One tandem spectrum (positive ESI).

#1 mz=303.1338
303.1347 (74, C16H19N2O4+ (precursor)), 285.1610 (20), 285.1286 (4), 275.1399 (17, C15H19N2O3+), 257.1867 (61), 211.1812 (10), 206.0819 (6, C11H12NO3+), 194.0896 (3), 193.0864 (100, C11H13O3+), 178.0868 (29, C10H12NO2+), 175.0757 (7, C11H11O2+), 165.0551 (7, C9H9O3+), 147.0807 (4), 144.1024 (13, C7H14NO2+), 132.1024 (5, C6H14NO2+), 125.0714 (6, C6H9N2O+), 111.0923 (6, C6H11N2+), 98.0971 (12, C6H12N+), 88.0401 (5, C3H6NO2+), 86.0972 (9, C5H12N+), 70.0660 (16, C4H8N+)
Assignment: C16H19N2O4+; most likely C16H18N2O4 as [M+H]+. No structure assigned. Retention 8.0 min.

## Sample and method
Source given for the study: cereal vinegar sediment (food)
MS platform: Q Exactive HF-X
Extract: 80% methanol
Method: positive mode, HSS T3, Q Exactive HF-X
Material: cereal vinegar sediment
Study: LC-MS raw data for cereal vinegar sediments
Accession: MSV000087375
